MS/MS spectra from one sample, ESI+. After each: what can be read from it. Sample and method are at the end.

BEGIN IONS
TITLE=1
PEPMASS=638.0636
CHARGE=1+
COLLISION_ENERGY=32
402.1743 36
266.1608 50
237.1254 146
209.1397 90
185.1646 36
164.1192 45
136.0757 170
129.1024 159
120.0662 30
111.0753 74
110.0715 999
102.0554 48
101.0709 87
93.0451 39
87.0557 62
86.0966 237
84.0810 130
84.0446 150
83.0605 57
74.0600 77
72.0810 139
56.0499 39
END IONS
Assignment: By mass alone: 136.0757 C8H10NO+, 129.1024 C6H13N2O+, 110.0715 C5H8N3+, 101.0709 C4H9N2O+, 87.0557 C3H7N2O+, 86.0966 C5H12N+, 84.0810 C5H10N+, 84.0446 C4H6NO+, 83.0605 C4H7N2+, 74.0600 C3H8NO+, 72.0810 C4H10N+. Possible markers: 136.0757 (tyrosine immonium), 110.0715 (histidine immonium), 86.0966 (leucine or isoleucine immonium). No formula scored well. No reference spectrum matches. It comes off at 348 s.

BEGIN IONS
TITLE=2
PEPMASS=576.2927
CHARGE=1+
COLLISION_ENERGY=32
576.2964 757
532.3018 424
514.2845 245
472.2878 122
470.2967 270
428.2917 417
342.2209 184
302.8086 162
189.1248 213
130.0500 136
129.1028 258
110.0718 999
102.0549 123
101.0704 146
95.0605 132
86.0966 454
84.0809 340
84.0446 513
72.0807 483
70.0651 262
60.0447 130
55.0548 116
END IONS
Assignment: Neutral losses: CO2 to 532.3018. By mass alone: 130.0500 C5H8NO3+, 129.1028 C6H13N2O+, 110.0718 C5H8N3+, 102.0549 C4H8NO2+, 95.0605 C5H7N2+, 86.0966 C5H12N+, 84.0809 C5H10N+, 84.0446 C4H6NO+, 72.0807 C4H10N+, 70.0651 C4H8N+, 60.0447 C2H6NO+, 55.0548 C4H7+. Possible markers: 110.0718 (histidine immonium), 86.0966 (leucine or isoleucine immonium), 84.0809 (lysine or pipecolate immonium). Candidate ion formulas, none certain: C30H46N3O4S2+ 0.12. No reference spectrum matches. It comes off at 348 s.

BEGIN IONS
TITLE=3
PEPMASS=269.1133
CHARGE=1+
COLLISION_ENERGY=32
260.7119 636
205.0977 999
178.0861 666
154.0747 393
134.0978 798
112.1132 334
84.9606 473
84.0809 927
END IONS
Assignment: Tentative composition C12H17N2O5+. The spectrum may be mixed. It comes off at 349 s.
Peak assignments: 84.0809 = C5H10N+ | 112.1132 = C7H14N+ | 154.0747 = C7H10N2O2+• | 178.0861 = C10H12NO2+ (C2H5NO3 lost) | 205.0977 = C11H13N2O2+ (CH2O2 + H2O lost)

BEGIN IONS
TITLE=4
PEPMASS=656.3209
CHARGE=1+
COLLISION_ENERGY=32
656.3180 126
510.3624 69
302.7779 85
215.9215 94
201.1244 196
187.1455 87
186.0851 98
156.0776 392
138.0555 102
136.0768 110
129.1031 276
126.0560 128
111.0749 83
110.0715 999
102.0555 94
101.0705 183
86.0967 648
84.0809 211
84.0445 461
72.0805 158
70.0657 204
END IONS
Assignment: By mass alone: 138.0555 C7H8NO2+, 110.0715 C5H8N3+, 102.0555 C4H8NO2+, 86.0967 C5H12N+, 84.0809 C5H10N+, 84.0445 C4H6NO+, 72.0805 C4H10N+, 70.0657 C4H8N+. Possible markers: 110.0715 (histidine immonium), 86.0967 (leucine or isoleucine immonium), 84.0809 (lysine or pipecolate immonium). No formula scored well. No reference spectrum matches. The spectrum may be mixed. It comes off at 350 s.

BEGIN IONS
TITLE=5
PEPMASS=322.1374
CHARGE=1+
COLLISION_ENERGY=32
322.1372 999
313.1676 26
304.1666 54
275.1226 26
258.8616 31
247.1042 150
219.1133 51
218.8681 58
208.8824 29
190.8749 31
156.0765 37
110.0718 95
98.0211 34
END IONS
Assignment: Ion formula C13H21N3NaO5+; adduct and structure open. Another ion of the same compound would help confirm this. It comes off at 351 s.

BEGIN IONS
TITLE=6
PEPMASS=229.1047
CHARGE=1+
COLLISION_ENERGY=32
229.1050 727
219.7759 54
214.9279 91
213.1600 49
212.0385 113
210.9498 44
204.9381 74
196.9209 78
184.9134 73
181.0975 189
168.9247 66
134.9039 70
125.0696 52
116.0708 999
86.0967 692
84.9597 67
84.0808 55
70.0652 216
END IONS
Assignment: By mass alone: 86.0967 C5H12N+, 84.0808 C5H10N+, 70.0652 C4H8N+. Possible markers: 86.0967 (leucine or isoleucine immonium), 70.0652 (proline immonium). No formula scored well. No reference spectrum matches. The spectrum may be mixed. It comes off at 352 s.

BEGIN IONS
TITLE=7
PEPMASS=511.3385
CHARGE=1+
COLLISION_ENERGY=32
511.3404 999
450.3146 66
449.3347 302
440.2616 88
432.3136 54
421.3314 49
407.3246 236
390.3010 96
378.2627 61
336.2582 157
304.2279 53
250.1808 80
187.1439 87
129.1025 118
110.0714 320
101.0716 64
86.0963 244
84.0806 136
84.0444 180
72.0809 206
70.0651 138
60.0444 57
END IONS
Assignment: By mass alone: 129.1025 C6H13N2O+, 110.0714 C5H8N3+, 101.0716 C4H9N2O+, 86.0963 C5H12N+, 84.0806 C5H10N+, 84.0444 C4H6NO+, 72.0809 C4H10N+, 70.0651 C4H8N+, 60.0444 C2H6NO+. Possible markers: 110.0714 (histidine immonium), 86.0963 (leucine or isoleucine immonium), 84.0806 (lysine or pipecolate immonium). No formula scored well. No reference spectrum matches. It comes off at 352 s.

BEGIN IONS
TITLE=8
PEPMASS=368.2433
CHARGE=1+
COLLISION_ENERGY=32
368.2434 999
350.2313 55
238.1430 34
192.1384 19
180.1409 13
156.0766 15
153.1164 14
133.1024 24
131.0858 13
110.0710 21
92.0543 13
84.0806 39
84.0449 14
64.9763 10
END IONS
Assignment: Ion C20H34NO5+, likely [M+H]+ of C20H33NO5; structure open. It comes off at 354 s.

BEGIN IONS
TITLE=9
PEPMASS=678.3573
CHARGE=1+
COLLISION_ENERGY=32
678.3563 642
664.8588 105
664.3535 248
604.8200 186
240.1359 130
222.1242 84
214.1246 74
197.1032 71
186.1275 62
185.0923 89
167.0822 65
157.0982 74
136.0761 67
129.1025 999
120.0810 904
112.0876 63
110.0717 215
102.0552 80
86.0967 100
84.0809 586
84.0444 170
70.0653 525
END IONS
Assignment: By mass alone: 167.0822 C8H11N2O2+, 136.0761 C8H10NO+, 129.1025 C6H13N2O+, 120.0810 C8H10N+, 110.0717 C5H8N3+, 102.0552 C4H8NO2+, 86.0967 C5H12N+, 84.0809 C5H10N+, 84.0444 C4H6NO+, 70.0653 C4H8N+. Possible markers: 120.0810 (phenylalanine immonium), 110.0717 (histidine immonium), 84.0809 (lysine or pipecolate immonium). No formula scored well. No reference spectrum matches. It comes off at 357 s.

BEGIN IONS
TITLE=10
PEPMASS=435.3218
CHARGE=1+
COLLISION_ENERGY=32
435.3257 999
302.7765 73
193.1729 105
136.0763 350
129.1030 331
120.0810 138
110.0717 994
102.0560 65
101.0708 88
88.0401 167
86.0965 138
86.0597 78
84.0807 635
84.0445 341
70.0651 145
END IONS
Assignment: By mass alone: 136.0763 C8H10NO+, 129.1030 C6H13N2O+, 120.0810 C8H10N+, 110.0717 C5H8N3+, 101.0708 C4H9N2O+, 86.0965 C5H12N+, 86.0597 C4H8NO+, 84.0807 C5H10N+, 84.0445 C4H6NO+, 70.0651 C4H8N+. Possible markers: 136.0763 (tyrosine immonium), 110.0717 (histidine immonium), 84.0807 (lysine or pipecolate immonium). No formula scored well. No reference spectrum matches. The spectrum may be mixed. It comes off at 358 s.

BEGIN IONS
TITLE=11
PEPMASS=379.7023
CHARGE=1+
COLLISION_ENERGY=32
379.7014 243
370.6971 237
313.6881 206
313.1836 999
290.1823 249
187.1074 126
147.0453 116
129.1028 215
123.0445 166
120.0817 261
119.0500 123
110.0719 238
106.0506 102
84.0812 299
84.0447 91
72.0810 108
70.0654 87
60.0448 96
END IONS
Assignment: By mass alone: 129.1028 C6H13N2O+, 123.0445 C7H7O2+, 84.0812 C5H10N+, 84.0447 C4H6NO+, 72.0810 C4H10N+, 70.0654 C4H8N+, 60.0448 C2H6NO+. Possible markers: 84.0812 (lysine or pipecolate immonium). No formula scored well. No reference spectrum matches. The spectrum may be mixed. It comes off at 358 s.

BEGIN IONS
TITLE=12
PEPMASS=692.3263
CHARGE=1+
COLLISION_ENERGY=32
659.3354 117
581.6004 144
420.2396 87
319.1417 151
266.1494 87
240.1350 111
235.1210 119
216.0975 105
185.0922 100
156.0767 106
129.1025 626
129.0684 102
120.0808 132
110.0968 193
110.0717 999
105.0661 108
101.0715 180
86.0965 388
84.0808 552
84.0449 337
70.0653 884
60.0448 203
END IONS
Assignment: By mass alone: 156.0767 C6H10N3O2+, 129.1025 C6H13N2O+, 120.0808 C8H10N+, 110.0968 C7H12N+, 110.0717 C5H8N3+, 105.0661 C3H9N2O2+, 101.0715 C4H9N2O+, 86.0965 C5H12N+, 84.0808 C5H10N+, 84.0449 C4H6NO+, 70.0653 C4H8N+, 60.0448 C2H6NO+. Possible markers: 110.0717 (histidine immonium), 86.0965 (leucine or isoleucine immonium), 84.0808 (lysine or pipecolate immonium). No formula scored well. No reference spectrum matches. The spectrum may be mixed. It comes off at 359 s.

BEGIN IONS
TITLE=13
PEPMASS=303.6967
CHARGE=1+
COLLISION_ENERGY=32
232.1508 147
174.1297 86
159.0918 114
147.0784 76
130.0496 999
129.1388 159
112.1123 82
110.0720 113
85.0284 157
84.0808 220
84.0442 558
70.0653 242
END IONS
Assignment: By mass alone: 85.0284 C4H5O2+, 84.0808 C5H10N+, 84.0442 C4H6NO+, 70.0653 C4H8N+. Possible markers: 84.0808 (lysine or pipecolate immonium), 84.0442 (glutamate or glutamine fragment), 70.0653 (proline immonium). No formula scored well. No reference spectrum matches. It comes off at 359 s.

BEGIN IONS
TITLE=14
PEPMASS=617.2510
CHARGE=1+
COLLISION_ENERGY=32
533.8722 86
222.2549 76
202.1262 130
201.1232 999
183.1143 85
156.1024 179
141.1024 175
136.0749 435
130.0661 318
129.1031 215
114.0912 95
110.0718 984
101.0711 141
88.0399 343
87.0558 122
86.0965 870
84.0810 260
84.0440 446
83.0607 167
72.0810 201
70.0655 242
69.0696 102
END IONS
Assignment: By mass alone: 156.1024 C8H14NO2+, 141.1024 C7H13N2O+, 114.0912 C6H12NO+, 110.0718 C5H8N3+, 101.0711 C4H9N2O+, 88.0399 C3H6NO2+, 87.0558 C3H7N2O+, 86.0965 C5H12N+, 84.0810 C5H10N+, 84.0440 C4H6NO+, 83.0607 C4H7N2+, 72.0810 C4H10N+, 70.0655 C4H8N+, 69.0696 C5H9+. Possible markers: 110.0718 (histidine immonium), 86.0965 (leucine or isoleucine immonium), 84.0810 (lysine or pipecolate immonium). Candidate ion formulas, none certain: C35H33N6O5+ 0.10. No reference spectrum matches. The spectrum may be mixed. It comes off at 359 s.

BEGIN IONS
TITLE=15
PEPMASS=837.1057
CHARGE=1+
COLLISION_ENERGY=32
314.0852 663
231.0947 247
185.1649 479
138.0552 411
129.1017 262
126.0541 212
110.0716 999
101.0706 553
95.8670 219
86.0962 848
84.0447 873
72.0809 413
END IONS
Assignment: By mass alone: 138.0552 C7H8NO2+, 110.0716 C5H8N3+, 101.0706 C4H9N2O+, 86.0962 C5H12N+, 84.0447 C4H6NO+, 72.0809 C4H10N+. Possible markers: 110.0716 (histidine immonium), 86.0962 (leucine or isoleucine immonium), 84.0447 (glutamate or glutamine fragment). No formula scored well. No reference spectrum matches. It comes off at 360 s.

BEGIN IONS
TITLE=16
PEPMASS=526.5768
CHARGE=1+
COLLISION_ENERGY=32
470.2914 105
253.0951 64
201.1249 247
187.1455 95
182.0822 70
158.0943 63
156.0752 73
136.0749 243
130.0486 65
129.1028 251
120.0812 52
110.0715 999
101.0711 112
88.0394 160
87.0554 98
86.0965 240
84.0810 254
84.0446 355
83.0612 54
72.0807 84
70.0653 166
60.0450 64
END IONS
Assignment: By mass alone: 129.1028 C6H13N2O+, 120.0812 C8H10N+, 110.0715 C5H8N3+, 101.0711 C4H9N2O+, 88.0394 C3H6NO2+, 87.0554 C3H7N2O+, 86.0965 C5H12N+, 84.0810 C5H10N+, 84.0446 C4H6NO+, 72.0807 C4H10N+, 70.0653 C4H8N+. Possible markers: 110.0715 (histidine immonium), 86.0965 (leucine or isoleucine immonium), 84.0810 (lysine or pipecolate immonium). No formula scored well. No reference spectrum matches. The spectrum may be mixed. It comes off at 361 s.

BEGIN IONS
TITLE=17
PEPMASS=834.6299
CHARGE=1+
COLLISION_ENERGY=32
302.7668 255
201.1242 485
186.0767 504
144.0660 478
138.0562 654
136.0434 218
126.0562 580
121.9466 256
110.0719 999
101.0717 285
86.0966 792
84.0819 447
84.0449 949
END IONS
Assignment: By mass alone: 144.0660 C6H10NO3+, 86.0966 C5H12N+, 84.0449 C4H6NO+. Possible markers: 86.0966 (leucine or isoleucine immonium), 84.0449 (glutamate or glutamine fragment). No formula scored well. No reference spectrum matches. The spectrum may be mixed. It comes off at 361 s.

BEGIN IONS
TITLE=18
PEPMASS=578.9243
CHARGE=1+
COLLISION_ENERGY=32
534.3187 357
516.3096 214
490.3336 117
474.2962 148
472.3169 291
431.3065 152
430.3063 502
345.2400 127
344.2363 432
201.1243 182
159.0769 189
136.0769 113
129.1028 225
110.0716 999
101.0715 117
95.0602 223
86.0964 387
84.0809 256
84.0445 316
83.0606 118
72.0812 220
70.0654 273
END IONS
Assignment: By mass alone: 159.0769 C6H11N2O3+, 129.1028 C6H13N2O+, 110.0716 C5H8N3+, 101.0715 C4H9N2O+, 95.0602 C5H7N2+, 86.0964 C5H12N+, 84.0809 C5H10N+, 84.0445 C4H6NO+, 83.0606 C4H7N2+, 72.0812 C4H10N+, 70.0654 C4H8N+. Possible markers: 110.0716 (histidine immonium), 86.0964 (leucine or isoleucine immonium), 84.0809 (lysine or pipecolate immonium). No formula scored well. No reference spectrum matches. The spectrum may be mixed. It comes off at 363 s.

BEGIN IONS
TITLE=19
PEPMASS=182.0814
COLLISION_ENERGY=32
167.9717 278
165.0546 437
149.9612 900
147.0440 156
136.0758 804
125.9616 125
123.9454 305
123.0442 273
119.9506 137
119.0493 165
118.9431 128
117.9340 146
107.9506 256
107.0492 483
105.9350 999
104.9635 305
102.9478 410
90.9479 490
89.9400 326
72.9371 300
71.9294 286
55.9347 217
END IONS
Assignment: Ion C9H12NO3+, likely [M+H]+ of C9H11NO3; structure open. Much of the strong signal is not assigned to this ion. The spectrum may be mixed. It comes off at 363 s.

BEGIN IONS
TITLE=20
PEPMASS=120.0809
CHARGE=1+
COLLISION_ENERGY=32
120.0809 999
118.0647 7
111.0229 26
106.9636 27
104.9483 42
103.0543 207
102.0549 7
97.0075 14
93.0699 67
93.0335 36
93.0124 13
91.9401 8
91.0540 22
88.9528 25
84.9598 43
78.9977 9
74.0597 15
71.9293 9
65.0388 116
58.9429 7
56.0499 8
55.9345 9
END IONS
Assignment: Ion formula C8H10N+; adduct and structure open. This scan alone may not settle the call. It comes off at 363 s.
Peak assignments: 65.0388 = C5H5+ (C3H5N lost) | 91.0540 = C7H7+ (CH3N lost) | 93.0699 = C7H9+ (HCN lost) | 103.0543 = C8H7+ (NH3 lost) | 120.0809 = C8H10N+ (precursor)

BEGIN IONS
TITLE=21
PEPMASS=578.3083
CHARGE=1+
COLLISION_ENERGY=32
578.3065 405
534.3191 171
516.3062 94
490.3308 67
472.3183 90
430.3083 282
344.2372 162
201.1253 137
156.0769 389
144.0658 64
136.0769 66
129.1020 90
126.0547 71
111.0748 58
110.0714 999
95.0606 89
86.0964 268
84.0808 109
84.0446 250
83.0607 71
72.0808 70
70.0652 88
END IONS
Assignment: Neutral losses: CO2 to 534.3191. By mass alone: 156.0769 C6H10N3O2+, 144.0658 C6H10NO3+, 129.1020 C6H13N2O+, 126.0547 C6H8NO2+, 110.0714 C5H8N3+, 95.0606 C5H7N2+, 86.0964 C5H12N+, 84.0808 C5H10N+, 84.0446 C4H6NO+, 83.0607 C4H7N2+, 72.0808 C4H10N+, 70.0652 C4H8N+. Possible markers: 110.0714 (histidine immonium), 86.0964 (leucine or isoleucine immonium), 84.0446 (glutamate or glutamine fragment). No formula scored well. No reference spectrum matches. It comes off at 364 s.

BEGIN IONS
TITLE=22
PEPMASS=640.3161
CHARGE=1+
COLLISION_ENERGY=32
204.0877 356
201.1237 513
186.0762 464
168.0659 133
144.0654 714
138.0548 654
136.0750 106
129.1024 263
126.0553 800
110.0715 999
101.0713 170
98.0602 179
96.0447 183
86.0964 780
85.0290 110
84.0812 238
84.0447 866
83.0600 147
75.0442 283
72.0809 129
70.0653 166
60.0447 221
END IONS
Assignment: By mass alone: 168.0659 C8H10NO3+, 144.0654 C6H10NO3+, 138.0548 C7H8NO2+, 129.1024 C6H13N2O+, 126.0553 C6H8NO2+, 110.0715 C5H8N3+, 101.0713 C4H9N2O+, 98.0602 C5H8NO+, 96.0447 C5H6NO+, 86.0964 C5H12N+, 85.0290 C4H5O2+, 84.0812 C5H10N+, 84.0447 C4H6NO+, 83.0600 C4H7N2+, 75.0442 C3H7O2+, 72.0809 C4H10N+, 70.0653 C4H8N+, 60.0447 C2H6NO+. Possible markers: 110.0715 (histidine immonium), 86.0964 (leucine or isoleucine immonium), 84.0812 (lysine or pipecolate immonium). Candidate ion formulas, none certain: C33H46N5O6S+ 0.11. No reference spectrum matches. The spectrum may be mixed. It comes off at 364 s.

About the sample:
Organism or sample type: Homo sapiens
Instrument: Thermo Q Exactive HF-X Orbitrap
This injection: material: seminal plasma; clinical group: low semen quality; birth outcome: Live birth; chromatography: Reversed phase; Acquity UPLC HSS T3 C18 (100 x 2.1mm, 1.8um); seminal quality: LSQ
Title: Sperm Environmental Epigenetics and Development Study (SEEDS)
